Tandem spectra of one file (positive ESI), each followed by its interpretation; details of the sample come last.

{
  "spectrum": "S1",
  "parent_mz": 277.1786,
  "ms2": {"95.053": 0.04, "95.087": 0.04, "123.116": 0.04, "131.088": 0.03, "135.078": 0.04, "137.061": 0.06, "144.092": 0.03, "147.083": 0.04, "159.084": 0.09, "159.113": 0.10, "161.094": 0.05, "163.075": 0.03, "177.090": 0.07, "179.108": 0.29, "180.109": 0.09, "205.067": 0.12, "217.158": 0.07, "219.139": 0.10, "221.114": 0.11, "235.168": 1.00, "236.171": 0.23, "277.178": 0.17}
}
Ion formula probably C17H25O3+. The call may need more than this one scan. tR 370 s.

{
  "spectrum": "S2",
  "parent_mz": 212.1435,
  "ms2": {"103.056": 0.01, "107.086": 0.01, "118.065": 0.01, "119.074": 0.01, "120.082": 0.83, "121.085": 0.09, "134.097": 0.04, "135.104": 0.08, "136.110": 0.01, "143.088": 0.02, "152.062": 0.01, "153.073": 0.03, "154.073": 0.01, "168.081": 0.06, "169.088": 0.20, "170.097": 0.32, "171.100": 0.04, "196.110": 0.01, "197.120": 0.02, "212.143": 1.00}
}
Mass differences fit C3H6 to 170.097. Fragment formulas: 170.097 C12H12N+, 168.081 C12H10N+, 134.097 C9H12N+, 120.082 C8H10N+. Tentatively N-phenyl-4-propan-2-ylaniline, CC(C)c1ccc(Nc2ccccc2)cc1 (C15H17N, [M+H]+). Class: Benzene and substituted derivatives. Estimated probability 0.67. tR 383 s.
Structure candidates for C15H17N [M+H]+, most likely first: N-phenyl-4-propan-2-ylaniline, CC(C)c1ccc(Nc2ccccc2)cc1: 67%; something else: 33%

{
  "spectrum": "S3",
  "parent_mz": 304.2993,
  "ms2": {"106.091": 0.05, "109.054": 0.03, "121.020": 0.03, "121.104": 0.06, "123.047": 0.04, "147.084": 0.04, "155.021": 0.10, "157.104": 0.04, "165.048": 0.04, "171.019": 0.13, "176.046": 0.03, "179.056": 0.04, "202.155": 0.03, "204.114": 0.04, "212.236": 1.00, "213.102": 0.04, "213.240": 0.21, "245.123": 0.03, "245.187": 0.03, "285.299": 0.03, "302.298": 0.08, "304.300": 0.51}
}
Ion formula probably C21H38N+. tR 355 s.

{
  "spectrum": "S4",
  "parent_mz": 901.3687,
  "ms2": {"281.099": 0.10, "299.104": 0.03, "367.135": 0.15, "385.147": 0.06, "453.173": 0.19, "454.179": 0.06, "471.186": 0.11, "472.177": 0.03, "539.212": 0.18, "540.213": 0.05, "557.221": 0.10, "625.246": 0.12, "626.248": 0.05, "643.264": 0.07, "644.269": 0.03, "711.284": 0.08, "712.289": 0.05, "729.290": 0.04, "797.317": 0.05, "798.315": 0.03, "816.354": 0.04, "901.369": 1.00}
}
Fragment formulas: 625.246 C28H42NaO14+, 367.135 C25H19O3+. Likely CC(O)CC(=O)OC(C)CC(=O)OC(C)CC(=O)OC(C)CC(=O)OC(C)CC(=O)OC(C)CC(=O)OC(C)CC(=O)OC(C)CC(=O)OC(C)CC(=O)OC(C)CC(=O)O (C40H62O21, [M+Na]+). Class: Carboxylic acids and derivatives. Estimated probability 0.74. tR 338 s.
Structure candidates for C40H62O21 [M+Na]+, most likely first: CC(O)CC(=O)OC(C)CC(=O)OC(C)CC(=O)OC(C)CC(=O)OC(C)CC(=O)OC(C)CC(=O)OC(C)CC(=O)OC(C)CC(=O)OC(C)CC(=O)OC(C)CC(=O)O: 74%; something else: 26%

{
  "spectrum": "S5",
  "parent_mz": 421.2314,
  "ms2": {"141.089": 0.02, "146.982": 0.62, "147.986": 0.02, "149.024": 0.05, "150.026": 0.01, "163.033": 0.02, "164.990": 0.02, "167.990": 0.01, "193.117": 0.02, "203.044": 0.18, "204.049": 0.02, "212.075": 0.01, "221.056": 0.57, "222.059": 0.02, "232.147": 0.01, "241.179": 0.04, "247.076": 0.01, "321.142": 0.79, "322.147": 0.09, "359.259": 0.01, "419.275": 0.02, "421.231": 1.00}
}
Likely formula C18H39O7P ([M+Na]+, ion C18H39NaO7P+). Class: Organic phosphoric acids and derivatives. Estimated probability 0.98. tR 375 s.
Structure candidates for C18H39O7P [M+Na]+, most likely first: Tri(butoxyethyl)phosphate, CCCCOCCOP(=O)(OCCOCCCC)OCCOCCCC: 17%; something else: 83%

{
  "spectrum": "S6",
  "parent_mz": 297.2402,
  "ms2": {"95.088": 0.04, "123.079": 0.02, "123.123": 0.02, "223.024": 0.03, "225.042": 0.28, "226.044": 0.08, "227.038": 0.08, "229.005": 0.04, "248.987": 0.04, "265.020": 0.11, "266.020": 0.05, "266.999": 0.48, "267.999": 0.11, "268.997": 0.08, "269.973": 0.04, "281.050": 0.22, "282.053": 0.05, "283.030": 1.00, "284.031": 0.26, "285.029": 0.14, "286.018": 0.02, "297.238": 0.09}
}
Ion formula probably C18H33O3+. A better scan would help confirm this. Some main peaks are unassigned, so the spectrum may be mixed. tR 385 s.

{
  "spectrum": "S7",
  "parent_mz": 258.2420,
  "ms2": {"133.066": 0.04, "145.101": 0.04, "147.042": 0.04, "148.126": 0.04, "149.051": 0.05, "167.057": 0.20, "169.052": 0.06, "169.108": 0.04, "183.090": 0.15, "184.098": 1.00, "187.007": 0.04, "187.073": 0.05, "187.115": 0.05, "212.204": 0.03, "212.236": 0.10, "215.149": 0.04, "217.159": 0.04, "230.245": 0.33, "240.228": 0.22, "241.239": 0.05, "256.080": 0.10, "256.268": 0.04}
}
Mass differences fit CH2O2 to 212.236. Ion formula probably C15H32NO2+. Some main peaks are unassigned, so the spectrum may be mixed. tR 363 s.

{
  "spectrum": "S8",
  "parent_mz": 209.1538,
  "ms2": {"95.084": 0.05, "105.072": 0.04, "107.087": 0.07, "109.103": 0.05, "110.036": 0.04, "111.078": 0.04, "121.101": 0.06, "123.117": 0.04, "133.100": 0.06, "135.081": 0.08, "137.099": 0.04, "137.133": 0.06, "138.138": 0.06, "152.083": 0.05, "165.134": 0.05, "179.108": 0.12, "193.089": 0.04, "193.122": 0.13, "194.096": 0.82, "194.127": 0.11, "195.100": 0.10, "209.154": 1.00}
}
Assigned ions: 193.122 C12H17O2+, 137.133 C10H17+, 135.081 C9H11O+, 121.101 C9H13+. Ion formula probably C13H21O2+. tR 347 s.

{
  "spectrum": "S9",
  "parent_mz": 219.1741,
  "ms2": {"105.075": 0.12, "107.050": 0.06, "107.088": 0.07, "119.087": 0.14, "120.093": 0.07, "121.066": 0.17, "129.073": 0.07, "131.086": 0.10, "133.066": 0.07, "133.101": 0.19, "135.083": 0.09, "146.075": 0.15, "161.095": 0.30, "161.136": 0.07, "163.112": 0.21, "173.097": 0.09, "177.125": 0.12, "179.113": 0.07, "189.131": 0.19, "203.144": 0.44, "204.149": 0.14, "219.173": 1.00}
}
Mass differences fit C4H8 to 163.112. Fragments: 203.144 C14H19O+, 163.112 C11H15O+, 133.101 C10H13+, 121.066 C8H9O+. Ion formula C15H23O+; adduct and structure open. tR 372 s.

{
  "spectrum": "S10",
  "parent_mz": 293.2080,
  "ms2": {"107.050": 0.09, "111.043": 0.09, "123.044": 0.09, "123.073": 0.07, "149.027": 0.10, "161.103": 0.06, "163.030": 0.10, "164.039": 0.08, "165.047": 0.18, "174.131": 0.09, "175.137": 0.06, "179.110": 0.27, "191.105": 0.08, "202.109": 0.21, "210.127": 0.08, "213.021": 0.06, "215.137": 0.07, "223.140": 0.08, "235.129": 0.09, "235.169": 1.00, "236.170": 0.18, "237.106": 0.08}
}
Formula: undetermined. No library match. tR 359 s.

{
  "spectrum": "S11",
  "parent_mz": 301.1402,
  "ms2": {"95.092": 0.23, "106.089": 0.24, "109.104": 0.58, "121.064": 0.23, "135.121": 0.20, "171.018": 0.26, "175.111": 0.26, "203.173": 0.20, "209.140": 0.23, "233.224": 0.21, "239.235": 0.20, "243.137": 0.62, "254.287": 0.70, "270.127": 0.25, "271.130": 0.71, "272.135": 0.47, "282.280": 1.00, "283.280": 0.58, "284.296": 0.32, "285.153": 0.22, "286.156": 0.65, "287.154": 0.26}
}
Mass differences fit CH2O to 271.130. Ion formula probably C16H22NaO4+. A better scan would help confirm this. tR 349 s.

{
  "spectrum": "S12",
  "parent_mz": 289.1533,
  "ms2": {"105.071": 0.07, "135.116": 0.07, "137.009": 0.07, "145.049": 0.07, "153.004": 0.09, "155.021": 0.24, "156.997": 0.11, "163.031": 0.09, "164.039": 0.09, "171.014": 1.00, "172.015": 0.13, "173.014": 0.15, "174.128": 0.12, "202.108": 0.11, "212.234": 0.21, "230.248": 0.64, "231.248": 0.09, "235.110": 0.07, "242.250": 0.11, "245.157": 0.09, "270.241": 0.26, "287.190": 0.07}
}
By mass alone: 174.128 C12H16N+, 135.116 C10H15+. Formula: undetermined. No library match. tR 357 s.

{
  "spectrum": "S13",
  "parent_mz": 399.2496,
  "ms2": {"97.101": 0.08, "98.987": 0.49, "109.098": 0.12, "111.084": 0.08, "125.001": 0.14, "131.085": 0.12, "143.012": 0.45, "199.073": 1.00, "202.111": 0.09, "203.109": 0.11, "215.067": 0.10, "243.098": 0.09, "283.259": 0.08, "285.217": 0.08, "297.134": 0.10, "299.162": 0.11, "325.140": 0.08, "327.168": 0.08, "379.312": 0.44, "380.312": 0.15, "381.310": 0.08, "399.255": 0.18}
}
Assigned ions: 199.073 C6H16O5P+, 131.085 C10H11+, 125.001 C2H6O4P+. Tentatively Tri(butoxyethyl)phosphate, CCCCOCCOP(=O)(OCCOCCCC)OCCOCCCC (C18H39O7P, [M+H]+). tR 375 s.

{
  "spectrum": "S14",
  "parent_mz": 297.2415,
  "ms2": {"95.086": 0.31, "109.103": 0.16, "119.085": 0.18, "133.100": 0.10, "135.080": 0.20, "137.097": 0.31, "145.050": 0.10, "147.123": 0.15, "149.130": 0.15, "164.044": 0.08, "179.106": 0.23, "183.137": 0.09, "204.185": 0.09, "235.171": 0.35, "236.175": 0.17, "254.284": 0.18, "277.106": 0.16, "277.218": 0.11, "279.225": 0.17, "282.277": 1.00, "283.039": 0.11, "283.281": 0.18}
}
Peaks explained: 137.097 C9H13O+, 119.085 C9H11+, 95.086 C7H11+. Ion formula probably C18H33O3+. tR 356 s.

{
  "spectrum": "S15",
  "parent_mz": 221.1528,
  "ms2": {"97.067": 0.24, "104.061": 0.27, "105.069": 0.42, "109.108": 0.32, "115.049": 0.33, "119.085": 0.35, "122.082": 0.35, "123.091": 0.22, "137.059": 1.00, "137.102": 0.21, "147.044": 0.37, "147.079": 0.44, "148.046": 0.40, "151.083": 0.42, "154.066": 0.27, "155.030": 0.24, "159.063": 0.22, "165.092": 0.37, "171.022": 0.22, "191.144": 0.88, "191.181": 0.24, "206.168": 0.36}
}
Ion formula probably C14H21O2+. Some main peaks are unassigned, so the spectrum may be mixed. tR 345 s.

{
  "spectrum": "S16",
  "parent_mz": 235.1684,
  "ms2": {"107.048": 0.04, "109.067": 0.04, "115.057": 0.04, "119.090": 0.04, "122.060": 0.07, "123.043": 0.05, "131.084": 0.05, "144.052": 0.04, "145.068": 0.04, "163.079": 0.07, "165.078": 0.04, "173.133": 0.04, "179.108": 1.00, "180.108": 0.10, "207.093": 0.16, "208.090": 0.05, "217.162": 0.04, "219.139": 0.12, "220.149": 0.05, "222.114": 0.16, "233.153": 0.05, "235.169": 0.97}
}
Fragment formulas: 219.139 C14H19O2+, 173.133 C13H17+. Likely formula C15H22O2 ([M+H]+, ion C15H23O2+). tR 353 s.

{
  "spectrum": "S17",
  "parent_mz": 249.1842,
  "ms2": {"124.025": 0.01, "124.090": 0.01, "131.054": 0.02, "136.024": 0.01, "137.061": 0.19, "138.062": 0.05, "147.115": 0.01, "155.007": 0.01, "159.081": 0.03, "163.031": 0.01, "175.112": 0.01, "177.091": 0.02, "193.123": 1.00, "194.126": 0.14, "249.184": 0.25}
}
Mass differences fit C4H8 to 193.123. Fragments: 193.123 C12H17O2+, 137.061 C8H9O2+. Likely 3',5'-Bis(tert-butyl)-4'-hydroxyacetophenone, CC(=O)c1cc(C(C)(C)C)c(O)c(C(C)(C)C)c1 (C16H24O2, [M+H]+). Estimated probability 0.86. tR 361 s.
Structure candidates for C16H24O2 [M+H]+, most likely first: 3',5'-Bis(tert-butyl)-4'-hydroxyacetophenone, CC(=O)c1cc(C(C)(C)C)c(O)c(C(C)(C)C)c1: 86%; 1-(3,5-dibutyl-4-hydroxyphenyl)ethanone, CCCCc1cc(C(C)=O)cc(CCCC)c1O: 4%; something else: 10%

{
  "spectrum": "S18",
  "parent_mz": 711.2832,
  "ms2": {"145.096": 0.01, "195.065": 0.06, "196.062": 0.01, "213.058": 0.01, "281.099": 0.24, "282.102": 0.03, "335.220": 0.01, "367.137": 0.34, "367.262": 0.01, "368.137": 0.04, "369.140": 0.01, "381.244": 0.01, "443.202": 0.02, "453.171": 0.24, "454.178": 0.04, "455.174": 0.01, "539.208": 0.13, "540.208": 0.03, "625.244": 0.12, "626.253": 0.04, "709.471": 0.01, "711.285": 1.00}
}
Peaks explained: 367.137 C16H24NaO8+, 281.099 C12H18NaO6+. Ion formula probably C32H48NaO16+. Estimated probability 0.58. tR 364 s.

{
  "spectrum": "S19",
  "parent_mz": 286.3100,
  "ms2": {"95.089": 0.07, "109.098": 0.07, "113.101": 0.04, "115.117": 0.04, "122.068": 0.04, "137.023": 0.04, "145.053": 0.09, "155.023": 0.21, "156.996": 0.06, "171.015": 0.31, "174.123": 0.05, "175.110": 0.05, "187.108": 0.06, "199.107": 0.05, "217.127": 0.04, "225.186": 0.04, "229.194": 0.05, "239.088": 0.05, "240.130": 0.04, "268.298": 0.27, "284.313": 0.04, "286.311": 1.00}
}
Ion formula probably C18H40NO+. tR 366 s.

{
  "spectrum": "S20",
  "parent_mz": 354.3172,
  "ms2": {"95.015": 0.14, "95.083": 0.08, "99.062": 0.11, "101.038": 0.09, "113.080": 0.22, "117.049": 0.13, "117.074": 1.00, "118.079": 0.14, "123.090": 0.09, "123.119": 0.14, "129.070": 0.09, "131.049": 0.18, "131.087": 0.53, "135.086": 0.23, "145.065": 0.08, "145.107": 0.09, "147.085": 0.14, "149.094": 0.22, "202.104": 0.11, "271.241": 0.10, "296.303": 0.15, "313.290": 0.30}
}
By mass alone: 129.070 C10H9+. Formula: undetermined. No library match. tR 365 s.

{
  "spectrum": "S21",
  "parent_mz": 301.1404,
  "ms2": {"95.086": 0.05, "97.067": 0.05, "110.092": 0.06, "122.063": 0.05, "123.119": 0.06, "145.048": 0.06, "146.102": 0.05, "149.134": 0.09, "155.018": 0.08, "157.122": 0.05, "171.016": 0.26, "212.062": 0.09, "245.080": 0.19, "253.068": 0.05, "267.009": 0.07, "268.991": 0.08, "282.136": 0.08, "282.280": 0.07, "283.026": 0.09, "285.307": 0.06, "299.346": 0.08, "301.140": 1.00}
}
Mass differences fit C4H8 to 245.080. Ion formula probably C16H22NaO4+. tR 382 s.

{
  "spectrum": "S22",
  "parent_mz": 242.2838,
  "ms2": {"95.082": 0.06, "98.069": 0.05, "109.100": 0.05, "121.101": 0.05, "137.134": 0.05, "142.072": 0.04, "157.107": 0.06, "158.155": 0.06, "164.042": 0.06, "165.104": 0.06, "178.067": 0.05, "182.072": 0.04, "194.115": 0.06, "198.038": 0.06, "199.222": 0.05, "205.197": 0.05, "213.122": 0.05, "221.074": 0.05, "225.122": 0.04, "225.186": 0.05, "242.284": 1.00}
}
Ion formula probably C16H36N+. tR 368 s.

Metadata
Mass spectrometer: maXis
Study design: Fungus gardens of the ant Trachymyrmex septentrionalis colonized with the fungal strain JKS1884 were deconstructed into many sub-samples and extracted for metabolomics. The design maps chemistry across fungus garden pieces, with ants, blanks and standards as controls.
Sample metadata: method: C18 reverse phase, ESI positive, maXis Q-TOF; run type: blank
Title: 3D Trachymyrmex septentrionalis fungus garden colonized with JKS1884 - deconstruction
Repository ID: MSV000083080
